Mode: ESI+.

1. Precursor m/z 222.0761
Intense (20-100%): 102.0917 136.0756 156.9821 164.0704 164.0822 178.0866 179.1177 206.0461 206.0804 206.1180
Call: Ion formula probably C11H12NO4+. Another ion of the same compound would help confirm this. It comes off at 465 s.

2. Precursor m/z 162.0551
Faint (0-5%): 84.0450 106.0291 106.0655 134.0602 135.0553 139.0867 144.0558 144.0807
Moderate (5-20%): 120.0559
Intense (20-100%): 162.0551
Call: Ion formula probably C9H8NO2+. It comes off at 449 s.

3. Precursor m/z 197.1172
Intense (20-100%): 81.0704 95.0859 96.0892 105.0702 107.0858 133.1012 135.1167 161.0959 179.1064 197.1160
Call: Neutral losses: H2O to 179.1064, 2 H2O to 161.0959, CH2O2 + H2O to 133.1012. Small ions: 135.1167 C10H15+, 133.1012 C10H13+, 107.0858 C8H11+, 105.0702 C8H9+, 95.0859 C7H11+, 81.0704 C6H9+. No formula scored well. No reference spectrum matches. It comes off at 529 s.

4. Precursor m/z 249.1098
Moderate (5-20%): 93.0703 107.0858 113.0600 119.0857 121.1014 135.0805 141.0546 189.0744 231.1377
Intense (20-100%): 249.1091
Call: Ion formula probably C12H18NaO4+. Estimated probability 0.57. It comes off at 538 s.
Peaks:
  m/z 93.0703 C7H9+
  m/z 107.0858 C8H11+
  m/z 113.0600 C6H9O2+
  m/z 119.0857 C9H11+
  m/z 121.1014 C9H13+
  m/z 135.0805 C9H11O+
  m/z 141.0546 C7H9O3+
  m/z 249.1091 C12H18NaO4+ (precursor)

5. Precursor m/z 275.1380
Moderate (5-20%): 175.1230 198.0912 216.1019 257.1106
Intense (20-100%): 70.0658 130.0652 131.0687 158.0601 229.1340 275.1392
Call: C15H19N2O3+; most likely C15H18N2O3 as [M+H]+. No structure assigned. Estimated probability 0.72. It comes off at 489 s.
Peaks:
  m/z 70.0658 C4H8N+
  m/z 130.0652 C9H8N+
  m/z 158.0601 C10H8NO+
  m/z 175.1230 C11H15N2+
  m/z 198.0912 C13H12NO+ (C2H7NO2 lost)
  m/z 216.1019 C13H14NO2+ (C2H5NO lost)
  m/z 229.1340 C14H17N2O+ (CH2O2 lost)
  m/z 275.1392 C15H19N2O3+ (precursor)

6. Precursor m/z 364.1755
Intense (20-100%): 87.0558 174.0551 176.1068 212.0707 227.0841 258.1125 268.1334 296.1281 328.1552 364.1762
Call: C19H26NO6+; most likely C19H25NO6 as [M+H]+. No structure assigned. Estimated probability 0.84. It comes off at 526 s.
Peaks:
  m/z 174.0551 C10H8NO2+
  m/z 176.1068 C11H14NO+
  m/z 258.1125 C15H16NO3+
  m/z 268.1334 C17H18NO2+ (C2H8O4 lost)
  m/z 296.1281 C18H18NO3+ (CH8O3 lost)
  m/z 328.1552 C19H22NO4+ (2 H2O lost)
  m/z 364.1762 C19H26NO6+ (precursor)

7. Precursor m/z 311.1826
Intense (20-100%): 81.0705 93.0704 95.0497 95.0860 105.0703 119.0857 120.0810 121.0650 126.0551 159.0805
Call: Small ions: 120.0810 C8H10N+, 119.0857 C9H11+, 105.0703 C8H9+, 95.0860 C7H11+, 95.0497 C6H7O+, 93.0704 C7H9+, 81.0705 C6H9+. Commonly read as 120.0810 (phenylalanine immonium), though other structures fit. No formula scored well. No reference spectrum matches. It comes off at 536 s.

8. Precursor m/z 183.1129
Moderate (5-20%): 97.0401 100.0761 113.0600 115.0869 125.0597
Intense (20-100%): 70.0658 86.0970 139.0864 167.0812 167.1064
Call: Ion formula probably C9H15N2O2+. Estimated probability 0.65. It comes off at 464 s.
Peaks:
  m/z 70.0658 C4H8N+
  m/z 86.0970 C5H12N+ (C4H3NO2 lost)
  m/z 97.0401 C4H5N2O+ (C5H10O lost)
  m/z 100.0761 C5H10NO+ (C4H5NO lost)
  m/z 113.0600 C6H9O2+ (C3H6N2 lost)
  m/z 115.0869 C5H11N2O+ (C4H4O lost)
  m/z 125.0597 C7H9O2+ (C2H6N2 lost)
  m/z 139.0864 C7H11N2O+ (C2H4O lost)
  m/z 167.0812 C8H11N2O2+ (CH4 lost)

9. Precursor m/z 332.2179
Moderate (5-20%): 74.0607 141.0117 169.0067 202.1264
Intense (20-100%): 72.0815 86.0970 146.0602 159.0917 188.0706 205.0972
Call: C15H30N3O5+; most likely C15H29N3O5 as [M+H]+. No structure assigned. Much of the strong signal is not assigned to this ion. It comes off at 466 s.

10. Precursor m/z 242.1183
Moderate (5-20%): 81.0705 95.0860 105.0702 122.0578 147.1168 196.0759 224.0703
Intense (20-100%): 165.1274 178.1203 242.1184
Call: Neutral losses: C2H6O to 196.0759. Small ions: 165.1274 C11H17O+, 147.1168 C11H15+, 105.0702 C8H9+, 95.0860 C7H11+, 81.0705 C6H9+. No formula scored well. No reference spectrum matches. It comes off at 542 s.

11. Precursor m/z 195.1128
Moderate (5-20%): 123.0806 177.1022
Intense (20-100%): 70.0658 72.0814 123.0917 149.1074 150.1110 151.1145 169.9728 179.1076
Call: Ion formula probably C10H15N2O2+. Much of the strong signal is not assigned to this ion. It comes off at 512 s.

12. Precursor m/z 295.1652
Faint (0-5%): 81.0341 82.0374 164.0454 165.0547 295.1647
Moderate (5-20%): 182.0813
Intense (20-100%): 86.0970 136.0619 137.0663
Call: Likely H-Leu-Tyr-OH, CC(C)CC(N)C(=O)NC(Cc1ccc(O)cc1)C(=O)O or a close isomer (C15H22N2O4, [M+H]+). Likely class: Carboxylic acids and derivatives. Estimated probability 0.75. It comes off at 447 s.
Peaks:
  m/z 86.0970 C5H12N+
  m/z 182.0813 C9H12NO3+
  m/z 295.1647 C15H23N2O4+ (precursor)
Chance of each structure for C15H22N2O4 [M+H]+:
  H-Leu-Tyr-OH, CC(C)CC(N)C(=O)NC(Cc1ccc(O)cc1)C(=O)O (24%)
  Ile-Tyr, CCC(C)C(N)C(=O)NC(Cc1ccc(O)cc1)C(=O)O (13%)
  other (63%)

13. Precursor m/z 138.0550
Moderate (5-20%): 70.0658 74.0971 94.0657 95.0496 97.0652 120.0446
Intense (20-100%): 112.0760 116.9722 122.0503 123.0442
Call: The ion is C7H8NO2+. It comes off at 524 s.

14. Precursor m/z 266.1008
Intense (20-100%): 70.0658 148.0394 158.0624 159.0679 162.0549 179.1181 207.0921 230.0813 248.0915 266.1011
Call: Neutral losses: H2O to 248.0915, 2 H2O to 230.0813. Small ions: 70.0658 C4H8N+. Commonly read as 70.0658 (proline immonium), though other structures fit. No formula scored well. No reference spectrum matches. It comes off at 482 s.

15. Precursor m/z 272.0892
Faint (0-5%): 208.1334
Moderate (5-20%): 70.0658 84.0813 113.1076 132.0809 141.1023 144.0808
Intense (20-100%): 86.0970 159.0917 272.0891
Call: Small ions: 144.0808 C10H10N+, 141.1023 C7H13N2O+, 132.0809 C9H10N+, 113.1076 C6H13N2+, 86.0970 C5H12N+, 84.0813 C5H10N+. Commonly read as 86.0970 (leucine or isoleucine immonium), though other structures fit. No formula scored well. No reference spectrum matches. It comes off at 509 s.

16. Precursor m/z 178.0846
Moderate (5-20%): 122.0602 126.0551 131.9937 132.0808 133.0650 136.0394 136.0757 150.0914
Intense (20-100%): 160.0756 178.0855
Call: Neutral losses: H2O to 160.0756. Small ions: 160.0756 C10H10NO+, 150.0914 C9H12NO+, 136.0757 C8H10NO+, 132.0808 C9H10N+, 126.0551 C6H8NO2+, 122.0602 C7H8NO+. Commonly read as 136.0757 (tyrosine immonium), though other structures fit. No formula scored well. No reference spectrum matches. It comes off at 488 s.

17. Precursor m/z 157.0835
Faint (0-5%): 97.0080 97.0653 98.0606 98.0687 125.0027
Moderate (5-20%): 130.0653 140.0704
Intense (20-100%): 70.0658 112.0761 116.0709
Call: Ion formula probably C4H9N6O+. Another ion of the same compound would help confirm this. It comes off at 446 s.

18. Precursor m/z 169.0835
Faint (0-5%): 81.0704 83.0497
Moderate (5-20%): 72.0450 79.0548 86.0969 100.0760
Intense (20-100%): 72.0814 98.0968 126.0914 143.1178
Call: Small ions: 100.0760 C5H10NO+. No formula scored well. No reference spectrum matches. It comes off at 457 s.

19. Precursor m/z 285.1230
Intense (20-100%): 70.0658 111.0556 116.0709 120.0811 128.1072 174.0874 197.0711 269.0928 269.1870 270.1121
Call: C16H17N2O3+; most likely C16H16N2O3 as [M+H]+. No structure assigned. This scan alone may not settle the call. Estimated probability 0.72. It comes off at 466 s.
Peaks:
  m/z 70.0658 C4H8N+
  m/z 111.0556 C5H7N2O+
  m/z 116.0709 C5H10NO2+
  m/z 120.0811 C8H10N+
  m/z 197.0711 C12H9N2O+ (C4H8O2 lost)
  m/z 269.0928 C15H13N2O3+ (CH4 lost)

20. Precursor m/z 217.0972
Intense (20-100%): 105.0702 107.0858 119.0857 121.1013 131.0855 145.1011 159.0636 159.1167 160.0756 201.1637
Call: The ion is C12H13N2O2+. Another ion of the same compound would help confirm this. Estimated probability 0.98. It comes off at 528 s.
Peaks:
  m/z 105.0702 C8H9+
  m/z 107.0858 C8H11+
  m/z 119.0857 C9H11+ (C3H2N2O2 lost)
  m/z 121.1013 C9H13+ (C3N2O2 lost)
  m/z 131.0855 C10H11+ (C2H2N2O2 lost)
  m/z 145.1011 C11H13+ (CN2O2 lost)
  m/z 160.0756 C10H10NO+ (C2H3NO lost)

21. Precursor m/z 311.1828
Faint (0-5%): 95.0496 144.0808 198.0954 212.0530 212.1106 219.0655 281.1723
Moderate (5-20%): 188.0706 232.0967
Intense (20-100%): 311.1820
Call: Neutral losses: CH2O to 281.1723. Small ions: 144.0808 C10H10N+, 95.0496 C6H7O+. No formula scored well. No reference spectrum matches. It comes off at 502 s.

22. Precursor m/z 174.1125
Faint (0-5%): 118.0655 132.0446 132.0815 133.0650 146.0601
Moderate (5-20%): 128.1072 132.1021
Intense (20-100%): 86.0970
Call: Tentatively N-acetyl-l-leucine, CC(=O)NC(CC(C)C)C(=O)O or a related isomer (C8H15NO3, [M+H]+). Likely class: Carboxylic acids and derivatives. Estimated probability 0.57. It comes off at 529 s.
Peaks:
  m/z 86.0970 C5H12N+ (C3H4O3 lost)
  m/z 128.1072 C7H14NO+ (CH2O2 lost)
  m/z 132.1021 C6H14NO2+ (C2H2O lost)
Chance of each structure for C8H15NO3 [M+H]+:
  N-acetyl-l-leucine, CC(=O)NC(CC(C)C)C(=O)O (57%)
  N-Acetyl-allo-isoleucine, CCC(C)C(NC(C)=O)C(=O)O (6%)
  other (37%)

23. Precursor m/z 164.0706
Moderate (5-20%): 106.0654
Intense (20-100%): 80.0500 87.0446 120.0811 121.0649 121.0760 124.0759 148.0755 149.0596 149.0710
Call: Ion formula probably C9H10NO2+. Estimated probability 0.88. It comes off at 504 s.
Peaks:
  m/z 80.0500 C5H6N+ (C4H4O2 lost)
  m/z 87.0446 C4H7O2+ (C5H3N lost)
  m/z 106.0654 C7H8N+ (C2H2O2 lost)
  m/z 120.0811 C8H10N+ (CO2 lost)
  m/z 121.0649 C8H9O+ (HNCO lost)

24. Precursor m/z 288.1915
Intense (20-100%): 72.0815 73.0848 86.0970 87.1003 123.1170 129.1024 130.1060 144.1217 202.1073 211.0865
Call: Ion formula probably C13H26N3O4+. This scan alone may not settle the call. Estimated probability 0.90. It comes off at 463 s.
Peaks:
  m/z 72.0815 C4H10N+
  m/z 86.0970 C5H12N+
  m/z 123.1170 C9H15+
  m/z 129.1024 C6H13N2O+
  m/z 202.1073 C9H16NO4+ (C4H10N2 lost)

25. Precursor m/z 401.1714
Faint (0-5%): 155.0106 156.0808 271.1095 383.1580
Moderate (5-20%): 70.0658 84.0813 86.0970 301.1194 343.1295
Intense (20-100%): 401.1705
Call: Ion formula probably C16H30N2NaO6S+. Another ion of the same compound would help confirm this. Estimated probability 0.86. It comes off at 504 s.
Peaks:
  m/z 70.0658 C4H8N+
  m/z 84.0813 C5H10N+
  m/z 86.0970 C5H12N+
  m/z 156.0808 C11H10N+
  m/z 271.1095 C10H20N2NaO3S+
  m/z 301.1194 C11H22N2NaO4S+
  m/z 343.1295 C13H24N2NaO5S+ (C3H6O lost)
  m/z 401.1705 C16H30N2NaO6S+ (precursor)

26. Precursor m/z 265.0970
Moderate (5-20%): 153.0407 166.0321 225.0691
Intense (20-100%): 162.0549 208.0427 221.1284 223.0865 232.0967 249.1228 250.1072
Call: The ion is C16H13N2O2+. This scan alone may not settle the call. Much of the strong signal is not assigned to this ion. It comes off at 508 s.

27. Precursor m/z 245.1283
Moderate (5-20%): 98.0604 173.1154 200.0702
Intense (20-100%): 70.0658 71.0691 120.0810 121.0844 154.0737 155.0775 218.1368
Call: Likely cyclo(L-Phe-D-Pro), O=C1NC(Cc2ccccc2)C(=O)N2CCCC12 or a close isomer (C14H16N2O2, [M+H]+). Likely class: Carboxylic acids and derivatives. Estimated probability 0.86. It comes off at 525 s.
Peaks:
  m/z 70.0658 C4H8N+
  m/z 98.0604 C5H8NO+
  m/z 120.0810 C8H10N+
  m/z 154.0737 C7H10N2O2+•
  m/z 200.0702 C12H10NO2+ (C2H7N lost)
Chance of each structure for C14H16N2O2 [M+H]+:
  cyclo(L-Phe-D-Pro), O=C1NC(Cc2ccccc2)C(=O)N2CCCC12 (86%)
  other (14%)

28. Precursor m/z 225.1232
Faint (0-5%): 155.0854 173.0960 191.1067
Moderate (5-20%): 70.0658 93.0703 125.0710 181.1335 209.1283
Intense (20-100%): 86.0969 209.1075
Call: Ion formula probably C11H17N2O3+. This scan alone may not settle the call. Much of the strong signal is not assigned to this ion. It comes off at 495 s.

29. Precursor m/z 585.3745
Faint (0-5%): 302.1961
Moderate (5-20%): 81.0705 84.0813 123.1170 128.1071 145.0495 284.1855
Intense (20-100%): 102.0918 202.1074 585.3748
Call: Ion formula probably C30H53N2O9+. Estimated probability 0.69. It comes off at 455 s.
Peaks:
  m/z 81.0705 C6H9+
  m/z 84.0813 C5H10N+
  m/z 102.0918 C5H12NO+
  m/z 123.1170 C9H15+
  m/z 128.1071 C7H14NO+
  m/z 145.0495 C6H9O4+
  m/z 202.1074 C9H16NO4+
  m/z 284.1855 C15H26NO4+
  m/z 302.1961 C15H28NO5+
  m/z 585.3748 C30H53N2O9+ (precursor)
Chance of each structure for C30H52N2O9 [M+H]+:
  CC1(C)CC(OC(=O)CCC(=O)OC2CC(C)(C)N(CCOC(=O)CCC(=O)O)C(C)(C)C2)CC(C)(C)N1CCO (in silico) (10%)
  other (90%)

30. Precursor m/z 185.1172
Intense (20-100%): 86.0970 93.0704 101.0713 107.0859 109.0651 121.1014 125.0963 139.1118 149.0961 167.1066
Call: Neutral losses: H2O to 167.1066, 2 H2O to 149.0961, CH2O2 to 139.1118, CH2O2 + H2O to 121.1014. Small ions: 139.1118 C9H15O+, 125.0963 C8H13O+, 121.1014 C9H13+, 109.0651 C7H9O+, 107.0859 C8H11+, 93.0704 C7H9+. No formula scored well. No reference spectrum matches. It comes off at 509 s.

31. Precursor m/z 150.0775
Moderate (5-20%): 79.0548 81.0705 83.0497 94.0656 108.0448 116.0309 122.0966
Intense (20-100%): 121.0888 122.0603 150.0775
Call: C6H8N5+; most likely C6H7N5 as [M+H]+. No structure assigned. It comes off at 476 s.

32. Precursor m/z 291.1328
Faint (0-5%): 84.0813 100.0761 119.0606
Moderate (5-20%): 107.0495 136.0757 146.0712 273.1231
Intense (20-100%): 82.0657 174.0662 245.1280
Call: C15H19N2O4+; most likely C15H18N2O4 as [M+H]+. No structure assigned. Likely class: Carboxylic acids and derivatives. Estimated probability 0.97. It comes off at 480 s.
Peaks:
  m/z 82.0657 C5H8N+
  m/z 107.0495 C7H7O+
  m/z 136.0757 C8H10NO+
  m/z 245.1280 C14H17N2O2+ (CH2O2 lost)
  m/z 273.1231 C15H17N2O3+ (H2O lost)

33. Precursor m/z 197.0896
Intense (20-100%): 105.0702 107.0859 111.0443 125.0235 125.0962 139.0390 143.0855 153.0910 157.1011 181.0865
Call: No formula scored well. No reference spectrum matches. It comes off at 504 s.

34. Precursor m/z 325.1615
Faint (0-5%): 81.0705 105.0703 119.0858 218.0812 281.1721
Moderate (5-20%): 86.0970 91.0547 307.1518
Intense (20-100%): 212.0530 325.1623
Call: Neutral losses: H2O to 307.1518, CO2 to 281.1721. Small ions: 119.0858 C9H11+, 105.0703 C8H9+, 91.0547 C7H7+, 86.0970 C5H12N+, 81.0705 C6H9+. Commonly read as 91.0547 (benzyl or tropylium), 86.0970 (leucine or isoleucine immonium), though other structures fit. No formula scored well. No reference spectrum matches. It comes off at 531 s.

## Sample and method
Species named by the depositors: Streptomyces
MS platform: Q Exactive
This injection: medium: MYM; extract: methanol; genotype: wild type
Title: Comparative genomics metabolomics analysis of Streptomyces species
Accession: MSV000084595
